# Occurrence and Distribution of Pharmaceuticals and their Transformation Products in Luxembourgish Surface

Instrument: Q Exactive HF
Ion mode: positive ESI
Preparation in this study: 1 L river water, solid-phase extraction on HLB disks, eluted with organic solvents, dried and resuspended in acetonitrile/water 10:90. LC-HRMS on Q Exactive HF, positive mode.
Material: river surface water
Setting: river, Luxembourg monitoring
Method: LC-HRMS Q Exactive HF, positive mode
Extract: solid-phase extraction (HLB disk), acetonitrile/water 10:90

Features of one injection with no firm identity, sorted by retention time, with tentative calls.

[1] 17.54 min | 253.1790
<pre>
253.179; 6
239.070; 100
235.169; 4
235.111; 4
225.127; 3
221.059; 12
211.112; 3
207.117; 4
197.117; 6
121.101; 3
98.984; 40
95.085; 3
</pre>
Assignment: Composition C15H25O3+; not identified further. This scan alone may not settle the call. Much of the strong signal is not assigned to this ion.

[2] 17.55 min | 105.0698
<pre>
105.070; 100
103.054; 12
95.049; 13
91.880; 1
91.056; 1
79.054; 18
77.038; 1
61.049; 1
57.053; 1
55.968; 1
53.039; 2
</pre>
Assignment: Composition C8H9+; not identified further.

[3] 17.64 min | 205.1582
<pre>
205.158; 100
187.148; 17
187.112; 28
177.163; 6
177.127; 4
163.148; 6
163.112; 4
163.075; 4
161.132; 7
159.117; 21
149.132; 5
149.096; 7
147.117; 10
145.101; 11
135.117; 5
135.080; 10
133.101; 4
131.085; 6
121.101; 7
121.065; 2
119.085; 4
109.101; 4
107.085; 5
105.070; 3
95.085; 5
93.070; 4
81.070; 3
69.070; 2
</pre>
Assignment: Composition C14H21O+; not identified further. Confidence 1.00.
Fragment ions: 69.070 C5H9+; 81.070 C6H9+; 93.070 C7H9+; 95.085 C7H11+; 105.070 C8H9+; 107.085 C8H11+ (C6H10O lost); 109.101 C8H13+ (C6H8O lost); 119.085 C9H11+ (C5H10O lost); 121.065 C8H9O+ (C6H12 lost); 121.101 C9H13+ (C5H8O lost); 131.085 C10H11+ (C4H10O lost); 133.101 C10H13+ (C4H8O lost); 135.080 C9H11O+ (C5H10 lost); 135.117 C10H15+ (C4H6O lost); 145.101 C11H13+ (C3H8O lost); 147.117 C11H15+ (C3H6O lost); 149.096 C10H13O+ (C4H8 lost); 149.132 C11H17+ (C3H4O lost); 159.117 C12H15+ (C2H6O lost); 161.132 C12H17+ (C2H4O lost); 163.112 C11H15O+ (C3H6 lost); 163.148 C12H19+ (C2H2O lost); 177.127 C12H17O+ (C2H4 lost); 177.163 C13H21+ (CO lost); 187.148 C14H19+ (H2O lost); 205.158 C14H21O+ (precursor)

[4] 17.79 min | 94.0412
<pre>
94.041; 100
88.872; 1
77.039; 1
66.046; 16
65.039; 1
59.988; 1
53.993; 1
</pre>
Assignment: Losses from the precursor: CO to 66.046. Low-mass fragments fit 77.039 C6H5+, 65.039 C5H5+.

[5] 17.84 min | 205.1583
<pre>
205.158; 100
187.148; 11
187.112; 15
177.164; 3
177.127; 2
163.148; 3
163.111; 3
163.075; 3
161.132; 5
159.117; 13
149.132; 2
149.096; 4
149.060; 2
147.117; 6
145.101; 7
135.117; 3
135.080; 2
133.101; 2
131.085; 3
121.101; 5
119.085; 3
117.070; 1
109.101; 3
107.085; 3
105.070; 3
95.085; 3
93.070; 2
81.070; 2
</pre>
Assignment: Composition C14H21O+; not identified further. Confidence 1.00.
Fragment ions: 81.070 C6H9+; 93.070 C7H9+; 95.085 C7H11+; 105.070 C8H9+; 107.085 C8H11+ (C6H10O lost); 109.101 C8H13+ (C6H8O lost); 117.070 C9H9+ (C5H12O lost); 119.085 C9H11+ (C5H10O lost); 121.101 C9H13+ (C5H8O lost); 131.085 C10H11+ (C4H10O lost); 133.101 C10H13+ (C4H8O lost); 135.080 C9H11O+ (C5H10 lost); 135.117 C10H15+ (C4H6O lost); 145.101 C11H13+ (C3H8O lost); 147.117 C11H15+ (C3H6O lost); 149.096 C10H13O+ (C4H8 lost); 149.132 C11H17+ (C3H4O lost); 159.117 C12H15+ (C2H6O lost); 161.132 C12H17+ (C2H4O lost); 163.111 C11H15O+ (C3H6 lost); 163.148 C12H19+ (C2H2O lost); 177.127 C12H17O+ (C2H4 lost); 177.164 C13H21+ (CO lost); 187.148 C14H19+ (H2O lost); 205.158 C14H21O+ (precursor)

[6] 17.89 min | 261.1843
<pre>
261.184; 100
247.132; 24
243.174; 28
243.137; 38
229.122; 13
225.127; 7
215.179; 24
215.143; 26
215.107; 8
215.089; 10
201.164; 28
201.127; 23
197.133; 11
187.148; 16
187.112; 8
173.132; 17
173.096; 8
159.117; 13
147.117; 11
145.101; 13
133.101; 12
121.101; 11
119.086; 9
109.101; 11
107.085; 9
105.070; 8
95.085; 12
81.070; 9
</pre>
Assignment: Composition C17H25O2+; not identified further. Confidence 0.99.
Fragment ions: 81.070 C6H9+; 95.085 C7H11+; 105.070 C8H9+; 107.085 C8H11+; 109.101 C8H13+; 119.086 C9H11+; 121.101 C9H13+; 133.101 C10H13+; 145.101 C11H13+; 147.117 C11H15+; 159.117 C12H15+; 173.096 C12H13O+ (C5H12O lost); 173.132 C13H17+ (C4H8O2 lost); 187.112 C13H15O+ (C4H10O lost); 187.148 C14H19+ (C3H6O2 lost); 197.133 C15H17+ (C2H8O2 lost); 201.127 C14H17O+ (C3H8O lost); 201.164 C15H21+ (C2H4O2 lost); 215.143 C15H19O+ (C2H6O lost); 215.179 C16H23+ (CH2O2 lost); 243.174 C17H23O+ (H2O lost); 261.184 C17H25O2+ (precursor)

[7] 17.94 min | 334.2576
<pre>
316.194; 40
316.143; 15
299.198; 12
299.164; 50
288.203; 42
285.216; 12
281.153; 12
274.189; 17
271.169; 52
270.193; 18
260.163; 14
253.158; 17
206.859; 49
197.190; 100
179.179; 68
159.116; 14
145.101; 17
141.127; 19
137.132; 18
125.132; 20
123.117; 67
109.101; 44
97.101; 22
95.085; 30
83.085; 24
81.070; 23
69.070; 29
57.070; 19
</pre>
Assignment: Low-mass fragments fit 159.116 C12H15+, 145.101 C11H13+, 137.132 C10H17+, 125.132 C9H17+, 123.117 C9H15+, 109.101 C8H13+, 97.101 C7H13+, 95.085 C7H11+, 83.085 C6H11+, 81.070 C6H9+, 69.070 C5H9+, 57.070 C4H9+. Candidate ion formulas, none certain: C17H36NO5+, score 0.08.

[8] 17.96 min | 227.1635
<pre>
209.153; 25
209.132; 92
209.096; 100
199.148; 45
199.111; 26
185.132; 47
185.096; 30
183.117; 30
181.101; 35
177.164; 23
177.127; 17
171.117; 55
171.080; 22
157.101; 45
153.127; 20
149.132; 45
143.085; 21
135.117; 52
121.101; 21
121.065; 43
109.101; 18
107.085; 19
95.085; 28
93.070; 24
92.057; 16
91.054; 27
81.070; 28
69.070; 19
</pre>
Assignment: C13H23O3+; most likely C13H22O3 as [M+H]+. No structure assigned. Confidence 0.86.
Chance of each structure for C13H22O3 [M+H]+: Methyl dihydrojasmonate, CCCCCC1C(=O)CCC1CC(=O)OC 0.18; none of these 0.82
Fragment ions: 69.070 C5H9+; 81.070 C6H9+; 91.054 C7H7+; 93.070 C7H9+; 95.085 C7H11+; 107.085 C8H11+; 109.101 C8H13+; 121.065 C8H9O+; 121.101 C9H13+; 135.117 C10H15+ (C3H8O3 lost); 143.085 C11H11+ (C2H12O3 lost); 149.132 C11H17+ (C2H6O3 lost); 153.127 C10H17O+ (C3H6O2 lost); 157.101 C12H13+ (CH10O3 lost); 177.127 C12H17O+ (CH6O2 lost); 209.153 C13H21O2+ (H2O lost)

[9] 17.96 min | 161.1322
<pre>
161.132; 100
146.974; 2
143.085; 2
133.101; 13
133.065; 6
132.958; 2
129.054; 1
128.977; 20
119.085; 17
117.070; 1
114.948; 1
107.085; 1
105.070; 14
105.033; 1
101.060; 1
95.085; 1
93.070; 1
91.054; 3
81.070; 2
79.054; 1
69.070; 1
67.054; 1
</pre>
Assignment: Composition C12H17+; not identified further. Confidence 1.00.
Chance of each structure for C12H18O [M+H-H2O]+: 1-ethenyl-2-methyl-5-prop-1-en-2-ylcyclohex-2-en-1-ol, C=CC1(O)CC(C(=C)C)CC=C1C 0.06; 3-(6,6-dimethyl-2-bicyclo[3.1.1]hept-2-enyl)prop-2-en-1-ol, CC1(C)C2CC=C(C=CCO)C1C2 0.04; none of these 0.90
Fragment ions: 69.070 C5H9+ (C7H8 lost); 79.054 C6H7+ (C6H10 lost); 81.070 C6H9+ (C6H8 lost); 91.054 C7H7+ (C5H10 lost); 93.070 C7H9+ (C5H8 lost); 95.085 C7H11+ (C5H6 lost); 105.070 C8H9+ (C4H8 lost); 117.070 C9H9+ (C3H8 lost); 119.085 C9H11+ (C3H6 lost); 133.101 C10H13+ (C2H4 lost); 161.132 C12H17+ (precursor)

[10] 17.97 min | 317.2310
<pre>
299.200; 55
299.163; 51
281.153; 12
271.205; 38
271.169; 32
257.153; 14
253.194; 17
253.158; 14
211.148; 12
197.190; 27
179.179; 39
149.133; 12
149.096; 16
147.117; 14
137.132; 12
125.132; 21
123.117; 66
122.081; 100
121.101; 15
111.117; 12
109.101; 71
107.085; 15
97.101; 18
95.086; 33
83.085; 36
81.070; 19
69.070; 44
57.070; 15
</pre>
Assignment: Low-mass fragments fit 149.133 C11H17+, 147.117 C11H15+, 137.132 C10H17+, 125.132 C9H17+, 123.117 C9H15+, 121.101 C9H13+, 111.117 C8H15+, 109.101 C8H13+, 107.085 C8H11+, 97.101 C7H13+, 95.086 C7H11+, 83.085 C6H11+, 81.070 C6H9+, 69.070 C5H9+, 57.070 C4H9+.

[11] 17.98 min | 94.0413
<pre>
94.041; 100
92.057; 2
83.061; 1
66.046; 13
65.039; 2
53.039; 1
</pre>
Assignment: Losses from the precursor: CO to 66.046. Low-mass fragments fit 65.039 C5H5+, 53.039 C4H5+.

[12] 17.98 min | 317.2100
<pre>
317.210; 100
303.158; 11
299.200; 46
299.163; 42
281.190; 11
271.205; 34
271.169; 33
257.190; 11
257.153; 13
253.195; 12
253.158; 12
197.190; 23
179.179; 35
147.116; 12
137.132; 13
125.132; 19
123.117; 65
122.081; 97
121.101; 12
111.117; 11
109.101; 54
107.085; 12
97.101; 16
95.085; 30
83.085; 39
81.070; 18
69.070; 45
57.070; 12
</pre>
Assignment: Tentative composition C20H29O3+. Confidence 0.88.
Chance of each structure for C20H28O3 [M+H]+: CC(C)(O)c1ccc2c(c1)CCC1C(C)(C(=O)O)CCCC21C 0.21; 12-hydroxy-kaura-9(11),16-dien-18-oic acid, C=C1CC23CCC4C(C)(C(=O)O)CCCC4(C)C2=CC(O)C1C3 0.12; CC1(C(=O)O)CCCC2(C)C3=CCC4CC3(C=C4CO)CCC12 0.03; none of these 0.64
Fragment ions: 57.070 C4H9+; 69.070 C5H9+; 81.070 C6H9+; 83.085 C6H11+; 95.085 C7H11+; 97.101 C7H13+; 107.085 C8H11+; 109.101 C8H13+; 111.117 C8H15+; 121.101 C9H13+; 123.117 C9H15+; 125.132 C9H17+; 137.132 C10H17+; 147.116 C11H15+; 179.179 C13H23+; 197.190 C13H25O+; 253.158 C18H21O+ (C2H8O2 lost); 253.195 C19H25+ (CH2O2 + H2O lost); 257.153 C17H21O2+ (C3H8O lost); 257.190 C18H25O+ (C2H4O2 lost); 271.169 C18H23O2+ (C2H6O lost); 271.205 C19H27O+ (CH2O2 lost); 281.190 C20H25O+ (2 H2O lost); 299.200 C20H27O2+ (H2O lost); 317.210 C20H29O3+ (precursor)

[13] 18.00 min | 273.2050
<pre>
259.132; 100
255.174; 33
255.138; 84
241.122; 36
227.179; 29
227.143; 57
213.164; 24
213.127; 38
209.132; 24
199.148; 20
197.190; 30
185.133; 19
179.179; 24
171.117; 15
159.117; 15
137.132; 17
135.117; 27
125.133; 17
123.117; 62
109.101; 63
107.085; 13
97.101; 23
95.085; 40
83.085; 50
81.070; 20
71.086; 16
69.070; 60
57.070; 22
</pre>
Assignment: Low-mass fragments fit 137.132 C10H17+, 125.133 C9H17+, 123.117 C9H15+, 109.101 C8H13+, 97.101 C7H13+, 95.085 C7H11+, 83.085 C6H11+, 81.070 C6H9+, 71.086 C5H11+, 69.070 C5H9+, 57.070 C4H9+.

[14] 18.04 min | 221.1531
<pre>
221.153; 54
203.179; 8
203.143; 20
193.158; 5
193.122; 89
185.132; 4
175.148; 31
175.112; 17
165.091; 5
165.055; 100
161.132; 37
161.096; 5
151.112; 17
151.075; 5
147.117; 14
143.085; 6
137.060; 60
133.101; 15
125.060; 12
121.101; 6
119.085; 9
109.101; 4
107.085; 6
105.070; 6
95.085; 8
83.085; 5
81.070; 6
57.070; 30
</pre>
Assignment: Composition C14H21O2+; not identified further. Confidence 0.93.
Fragment ions: 57.070 C4H9+; 81.070 C6H9+; 83.085 C6H11+; 95.085 C7H11+; 105.070 C8H9+; 107.085 C8H11+; 109.101 C8H13+; 119.085 C9H11+; 121.101 C9H13+; 125.060 C7H9O2+ (C7H12 lost); 133.101 C10H13+ (C4H8O2 lost); 137.060 C8H9O2+ (C6H12 lost); 143.085 C11H11+ (C3H10O2 lost); 147.117 C11H15+ (C3H6O2 lost); 151.075 C9H11O2+ (C5H10 lost); 151.112 C10H15O+ (C4H6O lost); 161.096 C11H13O+ (C3H8O lost); 161.132 C12H17+ (C2H4O2 lost); 165.091 C10H13O2+ (C4H8 lost); 175.112 C12H15O+ (C2H6O lost); 175.148 C13H19+ (CH2O2 lost); 185.132 C14H17+ (2 H2O lost); 193.122 C12H17O2+ (C2H4 lost); 193.158 C13H21O+ (CO lost); 203.143 C14H19O+ (H2O lost); 221.153 C14H21O2+ (precursor)

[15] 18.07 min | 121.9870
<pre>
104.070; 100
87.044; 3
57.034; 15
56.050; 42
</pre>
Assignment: Likely inorganic or metal-containing ion. This scan alone may not settle the call. Confidence 0.61.

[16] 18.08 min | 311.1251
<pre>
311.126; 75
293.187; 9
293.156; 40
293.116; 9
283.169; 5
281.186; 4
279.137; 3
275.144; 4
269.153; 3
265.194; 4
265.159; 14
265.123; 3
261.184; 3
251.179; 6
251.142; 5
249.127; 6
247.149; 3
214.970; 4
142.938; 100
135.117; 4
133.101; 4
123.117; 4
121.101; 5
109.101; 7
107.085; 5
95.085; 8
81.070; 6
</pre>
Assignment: Tentative composition C17H20NaO4+. This ion alone may not settle the call.

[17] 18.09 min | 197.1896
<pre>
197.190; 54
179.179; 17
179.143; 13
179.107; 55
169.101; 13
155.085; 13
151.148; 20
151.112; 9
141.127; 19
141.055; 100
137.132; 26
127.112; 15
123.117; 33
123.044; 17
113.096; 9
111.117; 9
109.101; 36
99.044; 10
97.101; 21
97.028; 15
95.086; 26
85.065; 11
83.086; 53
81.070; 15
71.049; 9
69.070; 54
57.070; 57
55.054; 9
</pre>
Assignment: Composition C13H25O+; not identified further. Confidence 1.00.
Fragment ions: 55.054 C4H7+; 57.070 C4H9+; 69.070 C5H9+; 71.049 C4H7O+; 81.070 C6H9+; 83.086 C6H11+; 85.065 C5H9O+; 95.086 C7H11+; 97.101 C7H13+; 109.101 C8H13+ (C5H12O lost); 111.117 C8H15+ (C5H10O lost); 113.096 C7H13O+ (C6H12 lost); 123.117 C9H15+ (C4H10O lost); 127.112 C8H15O+ (C5H10 lost); 137.132 C10H17+ (C3H8O lost); 141.127 C9H17O+ (C4H8 lost); 151.148 C11H19+ (C2H6O lost); 179.179 C13H23+ (H2O lost); 197.190 C13H25O+ (precursor)

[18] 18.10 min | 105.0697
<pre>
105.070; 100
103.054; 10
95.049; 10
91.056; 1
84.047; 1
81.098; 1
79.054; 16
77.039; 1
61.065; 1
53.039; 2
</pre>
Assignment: Composition C8H9+; not identified further.

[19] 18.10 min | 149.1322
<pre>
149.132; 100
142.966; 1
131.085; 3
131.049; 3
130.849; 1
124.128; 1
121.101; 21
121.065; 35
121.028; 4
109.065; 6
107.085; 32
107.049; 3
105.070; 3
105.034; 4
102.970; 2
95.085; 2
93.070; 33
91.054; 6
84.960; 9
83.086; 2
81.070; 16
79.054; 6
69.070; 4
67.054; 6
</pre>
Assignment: Composition C11H17+; not identified further. Confidence 1.00.
Fragment ions: 67.054 C5H7+ (C6H10 lost); 69.070 C5H9+ (C6H8 lost); 79.054 C6H7+ (C5H10 lost); 81.070 C6H9+ (C5H8 lost); 83.086 C6H11+ (C5H6 lost); 91.054 C7H7+ (C4H10 lost); 93.070 C7H9+ (C4H8 lost); 95.085 C7H11+ (C4H6 lost); 105.070 C8H9+ (C3H8 lost); 107.085 C8H11+ (C3H6 lost); 121.101 C9H13+ (C2H4 lost); 149.132 C11H17+ (precursor)
